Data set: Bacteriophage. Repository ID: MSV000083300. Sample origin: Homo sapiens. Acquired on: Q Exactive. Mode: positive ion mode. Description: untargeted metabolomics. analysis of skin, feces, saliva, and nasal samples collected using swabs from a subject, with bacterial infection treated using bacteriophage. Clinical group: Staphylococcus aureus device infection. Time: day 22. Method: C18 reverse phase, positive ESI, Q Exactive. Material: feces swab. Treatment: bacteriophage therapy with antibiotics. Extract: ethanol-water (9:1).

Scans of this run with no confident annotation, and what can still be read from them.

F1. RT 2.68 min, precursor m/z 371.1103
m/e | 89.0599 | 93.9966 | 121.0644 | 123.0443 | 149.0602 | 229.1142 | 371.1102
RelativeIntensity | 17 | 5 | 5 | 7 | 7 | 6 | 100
assignment | C4H9O2+ | - | C8H9O+ | C7H7O2+ | C9H9O2+ | - | precursor
Result: Tentative composition C18H20NaO7+. Estimated probability 0.65.

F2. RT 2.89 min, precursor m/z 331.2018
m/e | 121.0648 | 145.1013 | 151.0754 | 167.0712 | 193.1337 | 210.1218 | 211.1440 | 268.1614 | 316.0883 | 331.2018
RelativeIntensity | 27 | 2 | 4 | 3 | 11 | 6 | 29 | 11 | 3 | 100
assignment | C8H9O+ | C11H13+ (C8H14N2O3 lost) | C9H11O2+ (C10H16N2O lost) | C9H11O3+ (C10H16N2 lost) | C11H17N2O+ (C8H10O2 lost) | - | C11H19N2O2+ (C8H8O lost) | - | - | precursor
Result: Ion C19H27N2O3+, likely [M+H]+ of C19H26N2O3; structure open. Estimated probability 0.80.

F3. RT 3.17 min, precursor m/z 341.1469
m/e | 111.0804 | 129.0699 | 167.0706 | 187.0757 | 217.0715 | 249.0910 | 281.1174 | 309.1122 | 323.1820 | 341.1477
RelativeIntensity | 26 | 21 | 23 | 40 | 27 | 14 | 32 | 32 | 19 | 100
assignment | C7H11O+ | C10H9+ | C9H11O3+ (C8H11N2NaO lost) | C12H11O2+ (C5H11N2NaO2 lost) | C10H12NNaO3+• | C17H13O2+ (H9N2NaO2 lost) | - | - | - | precursor
Result: Ion C17H22N2NaO4+, likely [M+Na]+ of C17H22N2O4; structure open. This ion alone may not settle the call. Estimated probability 0.89.

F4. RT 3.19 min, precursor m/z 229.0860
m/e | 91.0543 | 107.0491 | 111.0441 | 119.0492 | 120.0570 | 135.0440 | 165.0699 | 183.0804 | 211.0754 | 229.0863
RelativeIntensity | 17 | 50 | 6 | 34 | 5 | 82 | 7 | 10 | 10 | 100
assignment | C7H7+ benzyl/tropylium | C7H7O+ (C7H6O2 lost) | C6H7O2+ (piece *C1=CC(=O)CC(O)=C1) | C8H7O+ (piece *C=Cc1ccc(O)cc1) | - | C8H7O2+ (piece *C=CC1=CC(=O)CC(O)=C1) | C13H9+ (CH2O2 + H2O lost) | C13H11O+ (CH2O2 lost) | C14H11O2+ (H2O lost) | precursor
Result: Likely O=C1C=C(C=Cc2ccc(O)cc2)C=C(O)C1 (C14H12O3, [M+H]+). Likely class: Stilbenes. Estimated probability 0.75.
Structure candidates for C14H12O3 [M+H]+, most likely first: O=C1C=C(C=Cc2ccc(O)cc2)C=C(O)C1 0.75; none of these 0.25

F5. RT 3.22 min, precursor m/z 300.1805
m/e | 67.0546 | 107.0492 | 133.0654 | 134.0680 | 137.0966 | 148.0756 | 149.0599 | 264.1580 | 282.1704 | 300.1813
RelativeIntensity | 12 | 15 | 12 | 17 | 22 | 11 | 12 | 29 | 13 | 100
assignment | C5H7+ | C7H7O+ (C8H19NO4 lost) | C9H9O+ (C6H17NO4 lost) | - | C9H13O+ (C6H13NO4 lost) | C9H10NO+ (C6H16O4 lost) | C9H9O2+ (C6H17NO3 lost) | - | C15H24NO4+ (H2O lost) | precursor
Result: Tentative composition C15H26NO5+. Estimated probability 0.78.

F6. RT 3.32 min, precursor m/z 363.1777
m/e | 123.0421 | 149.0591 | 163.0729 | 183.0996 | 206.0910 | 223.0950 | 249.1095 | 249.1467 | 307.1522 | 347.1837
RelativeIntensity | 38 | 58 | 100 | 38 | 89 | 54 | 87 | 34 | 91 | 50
assignment | C5H8NaO2+ | C9H9O2+ | C8H12NaO2+ | C8H16NaO3+ (C10H12O3 lost) | - | C10H16NaO4+ (C8H12O2 lost) | C12H18NaO4+ (C6H10O2 lost) | C13H22NaO3+ (C5H6O3 lost) | C15H24NaO5+ (C3H4O lost) | -
Result: Tentative composition C18H28NaO6+. Estimated probability 0.53.

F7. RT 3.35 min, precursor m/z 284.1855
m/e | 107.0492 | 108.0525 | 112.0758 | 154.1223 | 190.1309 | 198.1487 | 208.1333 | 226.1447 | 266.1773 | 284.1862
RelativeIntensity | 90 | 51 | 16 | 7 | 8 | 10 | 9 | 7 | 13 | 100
assignment | C7H7O+ (C8H19NO3 lost) | - | C6H10NO+ (C9H16O3 lost) | C9H16NO+ (C6H10O3 lost) | - | C11H20NO2+ (C4H6O2 lost) | C12H18NO2+ (C3H8O2 lost) | C12H20NO3+ (C3H6O lost) | - | precursor
Result: Tentative composition C15H26NO4+. Estimated probability 0.65.

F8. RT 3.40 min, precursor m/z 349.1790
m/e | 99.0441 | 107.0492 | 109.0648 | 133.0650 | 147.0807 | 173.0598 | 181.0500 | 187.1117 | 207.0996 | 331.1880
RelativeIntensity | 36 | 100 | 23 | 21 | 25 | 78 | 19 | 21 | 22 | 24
assignment | C5H7O2+ | C7H7O+ | C7H9O+ | C9H9O+ | C10H11O+ | C11H9O2+ (C12H16O lost) | - | C13H15O+ (C10H10O2 lost) | - | -
Result: Tentative composition C23H25O3+. Estimated probability 0.58.

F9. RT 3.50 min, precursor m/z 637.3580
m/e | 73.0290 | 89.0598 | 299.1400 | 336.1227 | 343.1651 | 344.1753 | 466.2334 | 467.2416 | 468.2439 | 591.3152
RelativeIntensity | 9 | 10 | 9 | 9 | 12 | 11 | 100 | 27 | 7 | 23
assignment | C3H5O2+ | - | C17H19N2O3+ | C20H18NO4+ | C19H23N2O4+ | C22H22N3O+ | C26H32N3O5+ (C9H17NO2 lost) | - | - | -
Result: Tentative composition C35H49N4O7+. Estimated probability 0.69.

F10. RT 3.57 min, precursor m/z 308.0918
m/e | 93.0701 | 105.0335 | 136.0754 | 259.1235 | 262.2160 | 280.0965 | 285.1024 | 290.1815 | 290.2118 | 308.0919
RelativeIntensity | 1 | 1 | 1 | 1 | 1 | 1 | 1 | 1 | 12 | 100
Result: Low-mass fragments fit 136.0754 C8H10NO+, 93.0701 C7H9+. No formula scored well. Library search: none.

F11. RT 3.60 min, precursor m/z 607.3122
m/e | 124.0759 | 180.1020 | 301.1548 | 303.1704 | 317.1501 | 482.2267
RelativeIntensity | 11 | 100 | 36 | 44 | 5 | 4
assignment | C7H10NO+ | C10H14NO2+ | C17H21N2O3+ | C17H23N2O3+ | C17H21N2O4+ | -
Result: Ion C33H43N4O7+, likely [M+H]+ of C33H42N4O7; structure open. Likely class: Tetrapyrroles and derivatives. Estimated probability 0.87.

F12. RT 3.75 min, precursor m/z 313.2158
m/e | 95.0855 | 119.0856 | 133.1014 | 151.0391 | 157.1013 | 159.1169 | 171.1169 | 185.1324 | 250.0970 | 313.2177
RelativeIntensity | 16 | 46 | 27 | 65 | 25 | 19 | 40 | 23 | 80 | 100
assignment | C7H11+ | C9H11+ (C12H18O2 lost) | C10H13+ (C11H16O2 lost) | - | C12H13+ (C9H16O2 lost) | C12H15+ (C9H14O2 lost) | C13H15+ (C8H14O2 lost) | C14H17+ (C7H12O2 lost) | - | precursor
Result: The ion is C21H29O2+. Estimated probability 1.00.
Structure candidates, most likely first: dydrogesterone, CC(=O)C1CCC2C3C=CC4=CC(=O)CCC4(C)C3CCC12C as [M+H]+ 0.20; 13-hydroxy-15-phenylpentadeca-9,11-dienoic acid, O=C(O)CCCCCCCC=CC=CC(O)CCc1ccccc1 as [M+H-H2O]+ 0.06; none of these 0.74

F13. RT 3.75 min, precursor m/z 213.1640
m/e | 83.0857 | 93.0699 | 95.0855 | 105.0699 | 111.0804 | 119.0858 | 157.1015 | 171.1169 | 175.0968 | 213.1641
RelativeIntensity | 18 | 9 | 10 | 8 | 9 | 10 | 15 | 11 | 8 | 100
assignment | C6H11+ (C10H10 lost) | C7H9+ (C9H12 lost) | C7H11+ (C9H10 lost) | C8H9+ (C8H12 lost) | - | C9H11+ (C7H10 lost) | C12H13+ (C4H8 lost) | C13H15+ (C3H6 lost) | - | precursor
Result: Tentative composition C16H21+. Estimated probability 0.80.

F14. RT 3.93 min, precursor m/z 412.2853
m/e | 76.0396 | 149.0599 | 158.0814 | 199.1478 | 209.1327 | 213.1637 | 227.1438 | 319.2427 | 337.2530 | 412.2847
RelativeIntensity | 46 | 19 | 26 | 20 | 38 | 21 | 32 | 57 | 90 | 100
assignment | C2H6NO2+ | C9H9O2+ | C7H12NO3+ | C15H19+ | C16H17+ | C16H21+ (C10H17NO3 lost) | C16H19O+ (C10H19NO2 lost) | C24H31+ (C2H7NO3 lost) | C24H33O+ (C2H5NO2 lost) | precursor
Result: Ion C26H38NO3+, likely [M+H-2H2O]+ of C26H41NO5; structure open. Likely class: Steroids and steroid derivatives. Estimated probability 0.90.

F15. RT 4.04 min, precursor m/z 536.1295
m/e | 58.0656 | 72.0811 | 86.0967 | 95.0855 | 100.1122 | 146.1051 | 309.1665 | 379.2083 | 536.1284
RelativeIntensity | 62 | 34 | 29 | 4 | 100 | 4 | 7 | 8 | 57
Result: Low-mass fragments fit 100.1122 C6H14N+, 86.0967 C5H12N+, 72.0811 C4H10N+, 58.0656 C3H8N+. Often a marker: 86.0967 (leucine or isoleucine immonium); isomers are possible. No formula scored well. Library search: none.
